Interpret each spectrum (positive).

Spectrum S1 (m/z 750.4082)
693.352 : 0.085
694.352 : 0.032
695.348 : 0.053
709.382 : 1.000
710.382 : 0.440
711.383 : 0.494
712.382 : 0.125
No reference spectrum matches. Formula candidates: C37H61NNaO13+, score 0.18. It comes off at 329 s.

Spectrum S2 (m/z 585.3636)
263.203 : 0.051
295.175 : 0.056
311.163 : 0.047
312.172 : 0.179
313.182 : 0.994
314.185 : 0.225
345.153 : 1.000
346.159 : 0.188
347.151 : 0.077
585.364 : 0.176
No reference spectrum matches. Formula candidates: C31H53O10+, score 0.11. It comes off at 374 s.

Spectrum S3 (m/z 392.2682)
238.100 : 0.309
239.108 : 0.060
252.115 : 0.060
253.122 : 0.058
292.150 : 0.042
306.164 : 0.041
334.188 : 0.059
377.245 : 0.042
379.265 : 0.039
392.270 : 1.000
Ion formula C25H34N3O+; adduct and structure open. It comes off at 215 s.

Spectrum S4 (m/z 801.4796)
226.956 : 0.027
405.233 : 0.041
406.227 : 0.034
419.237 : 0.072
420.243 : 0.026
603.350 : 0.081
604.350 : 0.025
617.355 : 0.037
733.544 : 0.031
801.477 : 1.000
[M+Na]+ of C43H70O12; best candidate, uncertain: Trinactin, CCC1CC2CCC(O2)C(C)C(=O)OC(CC)CC2CCC(O2)C(C)C(=O)OC(CC)CC2CCC(O2)C(C)C(=O)OC(C)CC2CCC(O2)C(C)C(=O)O1. It comes off at 313 s.
Possible structures for C43H70O12 [M+Na]+ (probability): 66% Trinactin, CCC1CC2CCC(O2)C(C)C(=O)OC(CC)CC2CCC(O2)C(C)C(=O)OC(CC)CC2CCC(O2)C(C)C(=O)OC(C)CC2CCC(O2)C(C)C(=O)O1 | 29% CCC1CC2CCC(O2)C(C)C(=O)OC(C)CC2CCC(O2)C(C)C(=O)OC(C(C)C)CC2CCC(O2)C(C)C(=O)OC(C)CC2CCC(O2)C(C)C(=O)O1 | 5% something else

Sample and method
Source given for the study: Marine Actinomycetes
Mass spectrometer: micrOTOF-Q II
Preparation in this study: Small-scale cultures in ISP2 medium extracted with butanol; analysed by LC-MS on a micrOTOF-Q II.
Run details: extract: butanol; strain: cnh201; material: culture extract; medium: ISP2
Project: 1000Actinomycetes-Butanol
Repository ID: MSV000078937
